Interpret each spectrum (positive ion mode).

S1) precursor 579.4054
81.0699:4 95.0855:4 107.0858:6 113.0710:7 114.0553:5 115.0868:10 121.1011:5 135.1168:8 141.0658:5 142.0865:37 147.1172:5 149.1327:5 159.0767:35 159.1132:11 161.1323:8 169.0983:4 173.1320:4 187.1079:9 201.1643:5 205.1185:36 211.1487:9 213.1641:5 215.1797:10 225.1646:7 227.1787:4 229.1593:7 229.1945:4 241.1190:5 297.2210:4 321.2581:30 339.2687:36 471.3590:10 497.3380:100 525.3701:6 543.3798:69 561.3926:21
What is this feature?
Low-mass fragments fit 161.1323 C12H17+, 159.1132 C7H15N2O2+, 159.0767 C6H11N2O3+, 149.1327 C11H17+, 147.1172 C11H15+, 142.0865 C7H12NO2+, 135.1168 C10H15+, 121.1011 C9H13+, 115.0868 C5H11N2O+, 113.0710 C5H9N2O+, 107.0858 C8H11+. No confident formula. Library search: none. Retention time: 5.0 min.

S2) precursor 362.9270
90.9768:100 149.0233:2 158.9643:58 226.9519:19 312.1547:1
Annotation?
Reads as salt cluster ion (C5H5O10Na6+). (p = 0.94). Retention time: 5.2 min.

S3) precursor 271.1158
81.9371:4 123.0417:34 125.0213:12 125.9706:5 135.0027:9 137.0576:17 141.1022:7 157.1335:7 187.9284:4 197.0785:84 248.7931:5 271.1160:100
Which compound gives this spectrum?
Tentative composition C11H20NaO6+. (p = 0.52). Retention time: 2.2 min.
Assigned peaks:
271.1160 C11H20NaO6+ (precursor)
197.0785 C8H14NaO4+
137.0576 C6H10NaO2+
125.0213 C4H6NaO3+
123.0417 C5H8NaO2+

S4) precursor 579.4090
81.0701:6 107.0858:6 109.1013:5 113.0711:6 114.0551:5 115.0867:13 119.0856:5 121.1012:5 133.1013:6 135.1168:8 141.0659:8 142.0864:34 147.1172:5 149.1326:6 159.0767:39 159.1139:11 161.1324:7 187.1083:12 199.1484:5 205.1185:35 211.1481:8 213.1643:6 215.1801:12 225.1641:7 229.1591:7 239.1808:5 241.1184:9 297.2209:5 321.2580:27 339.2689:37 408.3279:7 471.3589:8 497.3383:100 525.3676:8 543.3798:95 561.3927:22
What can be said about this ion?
Low-mass fragments fit 161.1324 C12H17+, 159.0767 C6H11N2O3+, 149.1326 C11H17+, 142.0864 C7H12NO2+, 141.0659 C6H9N2O2+, 135.1168 C10H15+, 133.1013 C10H13+, 121.1012 C9H13+, 115.0867 C5H11N2O+, 113.0711 C5H9N2O+, 109.1013 C8H13+, 107.0858 C8H11+, 81.0701 C6H9+. No confident formula. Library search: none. Retention time: 5.0 min.

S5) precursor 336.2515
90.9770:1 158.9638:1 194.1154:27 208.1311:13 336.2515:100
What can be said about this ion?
Ion formula C18H35NNaO3+; adduct and structure open. A better scan would help confirm this. (p = 0.93). Retention time: 5.0 min.
Structure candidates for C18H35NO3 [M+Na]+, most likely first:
9-(nonanoylamino)nonanoic Acid, CCCCCCCCC(=O)NCCCCCCCCC(=O)O: 0.05
N-palmitoylglycine, CCCCCCCCCCCCCCCC(=O)NCC(=O)O: 0.03
GABA-C14:0, CCCCCCCCCCCCCC(=O)NCCCC(=O)O: 0.03
none of these: 0.89
Assigned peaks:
336.2515 C18H35NNaO3+ (precursor)
208.1311 C10H19NNaO2+
194.1154 C9H17NNaO2+

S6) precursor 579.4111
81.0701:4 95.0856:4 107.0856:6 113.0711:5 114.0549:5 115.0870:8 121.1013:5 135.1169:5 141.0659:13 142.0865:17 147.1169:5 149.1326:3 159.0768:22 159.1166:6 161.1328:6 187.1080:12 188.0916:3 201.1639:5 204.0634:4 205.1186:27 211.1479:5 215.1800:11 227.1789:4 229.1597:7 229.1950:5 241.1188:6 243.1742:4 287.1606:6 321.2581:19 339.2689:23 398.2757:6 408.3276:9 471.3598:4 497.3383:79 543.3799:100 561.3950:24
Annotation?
Low-mass fragments fit 161.1328 C12H17+, 159.1166 C12H15+, 159.0768 C6H11N2O3+, 147.1169 C11H15+, 142.0865 C7H12NO2+, 141.0659 C6H9N2O2+, 115.0870 C5H11N2O+, 114.0549 C5H8NO2+, 107.0856 C8H11+. No confident formula. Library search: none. Retention time: 5.0 min.

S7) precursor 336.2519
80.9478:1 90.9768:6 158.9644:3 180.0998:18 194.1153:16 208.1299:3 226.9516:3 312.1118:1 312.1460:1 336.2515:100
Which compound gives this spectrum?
Ion formula C18H35NNaO3+; adduct and structure open. A better scan would help confirm this. (p = 0.93). Retention time: 5.1 min.
Structure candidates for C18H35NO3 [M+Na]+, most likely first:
9-(nonanoylamino)nonanoic Acid, CCCCCCCCC(=O)NCCCCCCCCC(=O)O: 0.05
N-palmitoylglycine, CCCCCCCCCCCCCCCC(=O)NCC(=O)O: 0.03
GABA-C14:0, CCCCCCCCCCCCCC(=O)NCCCC(=O)O: 0.03
none of these: 0.89
Assigned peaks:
336.2515 C18H35NNaO3+ (precursor)
194.1153 C9H17NNaO2+
180.0998 C8H15NNaO2+

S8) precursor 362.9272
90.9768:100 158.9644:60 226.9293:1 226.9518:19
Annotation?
Likely inorganic or metal-containing ion. (p = 0.80). Retention time: 5.3 min.

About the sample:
Instrument: Q Exactive
Study design: Synthetic mixtures of conjugated bile acids were made by coupling eight bile acids with 22 amino acids. MS/MS spectra were acquired as reference standards for reverse metabolomics searches of public data.
Run details: method: Q Exactive, positive mode LC-MS/MS; run type: standard; material: synthetic conjugated bile acid mixture (bile acids CA, CDCA, DCA, HDCA, UDCA, aMCA, bMCA, gMCA with amino acids)
Study: Synthetic Conjugated Bile Acid Mixtures qexactive
Keywords: bile acids, synthesis, standards
Repository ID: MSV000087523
